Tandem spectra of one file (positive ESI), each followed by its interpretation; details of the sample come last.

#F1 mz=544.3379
Intense, above 30% of base peak:
184.073 [C5H15NO4P+], 544.341 [C28H51NO7P+ precursor]
Moderate, 10-30%:
507.499
Faint, below 10%:
124.996, 137.096 [C9H13O+], 185.079, 339.970, 377.228, 386.474, 481.310, 507.989, 510.005, 539.770, 542.395
C28H51NO7P+; most likely C28H50NO7P as [M+H]+. No structure assigned. Likely class: Glycerophospholipids. Confidence 0.70. Eluted at 7.1 min.

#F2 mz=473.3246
Intense, above 30% of base peak:
177.162 [C13H21+], 455.314 [C29H43O4+]
Moderate, 10-30%:
121.099, 149.135, 157.103, 161.087, 171.118, 173.127, 247.131 [C15H19O3+], 425.306, 453.298, 456.323 [C29H44O4+•], 457.303, 473.322 [C29H45O5+ precursor]
Tentative composition C29H45O5+. Confidence 0.87. Eluted at 6.7 min.

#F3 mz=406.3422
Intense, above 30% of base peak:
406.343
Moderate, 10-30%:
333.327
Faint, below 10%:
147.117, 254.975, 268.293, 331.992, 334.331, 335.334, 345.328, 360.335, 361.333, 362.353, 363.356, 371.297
Tentative composition C24H44N3O2+. This scan alone may not settle the call. Eluted at 6.9 min.

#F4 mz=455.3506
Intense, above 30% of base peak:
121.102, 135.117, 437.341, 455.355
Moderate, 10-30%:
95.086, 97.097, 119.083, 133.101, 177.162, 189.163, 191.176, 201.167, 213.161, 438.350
Losses from the precursor: H2O to 437.341. Low-mass fragments fit 135.117 C10H15+, 133.101 C10H13+. Eluted at 7.0 min.

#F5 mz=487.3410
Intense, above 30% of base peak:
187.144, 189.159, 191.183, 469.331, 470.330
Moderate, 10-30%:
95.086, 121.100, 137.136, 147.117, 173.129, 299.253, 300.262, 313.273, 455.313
C30H47O5+; most likely C30H46O5 as [M+H]+. No structure assigned. Some main peaks are unassigned, so the spectrum may be mixed. Eluted at 6.6 min.

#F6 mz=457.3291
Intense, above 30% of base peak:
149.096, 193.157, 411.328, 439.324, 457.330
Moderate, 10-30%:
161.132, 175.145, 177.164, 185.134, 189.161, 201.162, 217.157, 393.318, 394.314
Tentative composition C29H45O4+. Another ion of the same compound would help confirm this. Eluted at 7.1 min.

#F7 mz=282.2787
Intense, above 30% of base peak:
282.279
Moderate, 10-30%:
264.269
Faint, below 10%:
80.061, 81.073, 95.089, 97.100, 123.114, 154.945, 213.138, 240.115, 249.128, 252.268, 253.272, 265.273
Ion formula C18H36NO+; adduct and structure open. Eluted at 6.9 min.

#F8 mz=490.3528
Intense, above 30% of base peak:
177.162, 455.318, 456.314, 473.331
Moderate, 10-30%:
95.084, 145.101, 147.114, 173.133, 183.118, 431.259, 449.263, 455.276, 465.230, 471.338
Tentative composition C29H48NO5+. Eluted at 6.7 min.

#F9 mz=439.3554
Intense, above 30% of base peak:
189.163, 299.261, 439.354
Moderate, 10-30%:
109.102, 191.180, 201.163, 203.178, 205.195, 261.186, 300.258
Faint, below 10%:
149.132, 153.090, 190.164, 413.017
Ion formula C30H47O2+; adduct and structure open. This scan alone may not settle the call. Eluted at 6.8 min.

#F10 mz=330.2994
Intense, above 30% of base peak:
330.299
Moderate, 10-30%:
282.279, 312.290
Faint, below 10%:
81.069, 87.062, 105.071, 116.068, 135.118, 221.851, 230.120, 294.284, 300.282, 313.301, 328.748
Ion formula C19H40NO3+; adduct and structure open. Eluted at 7.1 min.

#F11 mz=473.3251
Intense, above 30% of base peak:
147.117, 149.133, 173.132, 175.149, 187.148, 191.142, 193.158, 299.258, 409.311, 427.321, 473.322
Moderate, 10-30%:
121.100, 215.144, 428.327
C29H45O5+; most likely C29H44O5 as [M+H]+. No structure assigned. Eluted at 7.2 min.

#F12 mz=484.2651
Intense, above 30% of base peak:
184.072 [C5H15NO4P+], 299.256 [C18H35O3+], 484.262 [C21H43NO9P+ precursor]
Moderate, 10-30%:
88.039 [C3H6NO2+], 155.010 [C3H8O5P+], 260.050, 300.263, 312.253 [C18H34NO3+], 379.221 [C18H36O6P+], 466.254 [C21H41NO8P+], 482.329
Faint, below 10%:
149.094, 380.229, 423.199
A weak lead: LPS 15:0, C21H42NO9P, [M+H]+. Confidence 0.58. Eluted at 6.9 min.

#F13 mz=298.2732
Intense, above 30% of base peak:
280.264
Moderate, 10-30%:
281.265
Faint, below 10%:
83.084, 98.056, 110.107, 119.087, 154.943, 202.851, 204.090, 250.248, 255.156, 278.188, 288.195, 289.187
Tentative composition C18H36NO2+. Eluted at 6.6 min.

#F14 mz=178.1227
Intense, above 30% of base peak:
178.121 [C11H16NO+ precursor]
Moderate, 10-30%:
119.048 [C8H7O+]
Faint, below 10%:
92.055, 121.099, 136.069
Tentative composition C11H16NO+. Confidence 0.89. Eluted at 6.6 min.

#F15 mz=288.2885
Intense, above 30% of base peak:
270.277 [C17H36NO+], 288.288 [C17H38NO2+ precursor]
Moderate, 10-30%:
240.270, 253.272, 271.280
Faint, below 10%:
81.070 [C6H9+], 95.088, 111.116 [C8H15+], 135.111, 194.086, 226.871, 239.105, 241.101, 266.126
Tentative composition C17H38NO2+. Confidence 0.81. Eluted at 6.6 min.

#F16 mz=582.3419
Intense, above 30% of base peak:
146.060 [C9H8NO+], 192.065 [C10H10NO3+], 355.267
Moderate, 10-30%:
174.055, 356.260
Faint, below 10%:
175.057, 193.075, 195.139, 222.161, 236.950, 281.112, 374.276, 546.337, 582.335 [C34H48NO7+ precursor]
C34H48NO7+; most likely C34H47NO7 as [M+H]+. No structure assigned. Likely class: Steroids and steroid derivatives. This scan alone may not settle the call. Confidence 0.91. Eluted at 6.9 min.
Candidates for C34H47NO7 [M+H]+, with the chance of each: CC(CCC(=O)O)C1CCC2C3C(O)CC4CC(OC(=O)CC5C(=O)Nc6ccccc65)CCC4(C)C3CC(O)C12C (in silico) (0.15); none of these (0.85)

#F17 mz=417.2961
Intense, above 30% of base peak:
106.050 [C3H8NO3+], 312.252 [C18H34NO3+], 399.282 [C21H39N2O5+]
Moderate, 10-30%:
145.060 [C5H9N2O3+], 237.223, 266.249, 313.260, 417.291 [C21H41N2O6+ precursor]
Faint, below 10%:
117.074, 176.152, 219.220, 244.103, 388.709, 415.303
Tentative composition C21H41N2O6+. Confidence 0.58. Eluted at 7.2 min.

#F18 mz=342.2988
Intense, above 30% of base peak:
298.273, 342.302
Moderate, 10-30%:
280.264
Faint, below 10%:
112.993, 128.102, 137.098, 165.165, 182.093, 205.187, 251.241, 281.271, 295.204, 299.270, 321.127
No confident match or formula. Eluted at 7.0 min.

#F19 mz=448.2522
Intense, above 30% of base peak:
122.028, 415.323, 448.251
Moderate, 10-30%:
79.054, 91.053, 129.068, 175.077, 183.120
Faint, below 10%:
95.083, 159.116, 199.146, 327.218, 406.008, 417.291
Low-mass fragments fit 159.116 C12H15+, 79.054 C6H7+. Eluted at 6.7 min.

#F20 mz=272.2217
Intense, above 30% of base peak:
90.054 [C3H8NO2+], 272.223 [C15H30NO3+ precursor]
Moderate, 10-30%:
95.088, 97.102, 183.175 [C12H23O+], 248.202, 249.754, 255.229
Faint, below 10%:
133.102, 187.066, 193.194 [C14H25+], 219.221, 235.126, 237.225
C15H30NO3+; most likely C15H29NO3 as [M+H]+. No structure assigned. Likely class: Carboxylic acids and derivatives. Confidence 0.84. Eluted at 7.3 min.

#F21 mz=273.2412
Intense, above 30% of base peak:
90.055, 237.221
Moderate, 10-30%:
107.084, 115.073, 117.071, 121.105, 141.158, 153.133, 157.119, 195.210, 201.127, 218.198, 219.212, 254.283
Tentative composition C16H33O3+. This scan alone may not settle the call. Some main peaks are unassigned, so the spectrum may be mixed. Eluted at 7.2 min.

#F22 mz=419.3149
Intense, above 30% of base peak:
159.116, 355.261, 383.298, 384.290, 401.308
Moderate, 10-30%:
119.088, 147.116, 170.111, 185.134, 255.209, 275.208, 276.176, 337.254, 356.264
Ion formula C26H43O4+; adduct and structure open. Eluted at 6.5 min.

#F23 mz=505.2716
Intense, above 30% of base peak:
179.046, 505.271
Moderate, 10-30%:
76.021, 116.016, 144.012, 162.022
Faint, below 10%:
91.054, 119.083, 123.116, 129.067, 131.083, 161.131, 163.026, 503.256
Low-mass fragments fit 161.131 C12H17+, 123.116 C9H15+, 91.054 C7H7+. Eluted at 6.5 min.

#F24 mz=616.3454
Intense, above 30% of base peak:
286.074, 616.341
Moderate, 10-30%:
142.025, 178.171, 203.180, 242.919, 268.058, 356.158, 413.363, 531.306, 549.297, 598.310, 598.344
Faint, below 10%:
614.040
Tentative composition C27H55NO12P+. This scan alone may not settle the call. Eluted at 7.2 min.

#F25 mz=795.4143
Intense, above 30% of base peak:
159.028 [C6H7O5+], 191.178, 203.180 [C15H23+], 439.357 [C30H47O2+], 440.361
Moderate, 10-30%:
135.116 [C10H15+], 141.018 [C6H5O4+], 189.162 [C14H21+], 245.030, 249.184 [C16H25O2+], 263.038 [C9H11O9+], 281.049 [C9H13O10+], 339.053 [C11H15O12+], 393.354
Tentatively Betavulgaroside IV, CC1(C)CCC2(C(=O)O)CCC3(C)C(=CCC4C5(C)CCC(OC6OC(C(=O)O)C(O)C(OC(OCC(=O)O)C(O)C(=O)O)C6O)C(C)(C)C5CCC43C)C2C1 or a related isomer (C41H62O15, [M+H]+). Confidence 0.67. Eluted at 6.8 min.
Candidates for C41H62O15 [M+H]+, with the chance of each: Betavulgaroside IV, CC1(C)CCC2(C(=O)O)CCC3(C)C(=CCC4C5(C)CCC(OC6OC(C(=O)O)C(O)C(OC(OCC(=O)O)C(O)C(=O)O)C6O)C(C)(C)C5CCC43C)C2C1 (0.67); none of these (0.33)

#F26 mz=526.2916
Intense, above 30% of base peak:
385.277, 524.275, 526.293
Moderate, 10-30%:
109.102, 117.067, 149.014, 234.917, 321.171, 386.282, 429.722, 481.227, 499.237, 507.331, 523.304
Tentative composition C30H36N7O2+. Eluted at 7.2 min.

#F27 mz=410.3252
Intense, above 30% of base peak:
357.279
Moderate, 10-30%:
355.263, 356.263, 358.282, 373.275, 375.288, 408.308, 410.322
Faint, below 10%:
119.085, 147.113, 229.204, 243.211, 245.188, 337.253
Ion formula C24H44NO4+; adduct and structure open. This scan alone may not settle the call. Eluted at 6.8 min.

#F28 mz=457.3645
Intense, above 30% of base peak:
411.325 [C28H43O2+], 439.320, 439.358, 457.365 [C30H49O3+ precursor]
Moderate, 10-30%:
119.085 [C9H11+], 121.100 [C9H13+], 135.116 [C10H15+], 149.096 [C10H13O+], 187.146, 189.162 [C14H21+], 219.173 [C15H23O+], 393.314 [C28H41O+], 412.330, 421.338
Ion formula C30H49O3+; adduct and structure open. This scan alone may not settle the call. Confidence 0.95. Eluted at 7.2 min.

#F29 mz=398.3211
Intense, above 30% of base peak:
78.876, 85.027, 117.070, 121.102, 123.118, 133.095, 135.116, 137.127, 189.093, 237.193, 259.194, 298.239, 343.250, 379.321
Low-mass fragments fit 135.116 C10H15+, 117.070 C9H9+. Eluted at 7.3 min.

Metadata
Species: Mus musculus
MS platform: maXis
Data set: CalTech murine model autism study
MassIVE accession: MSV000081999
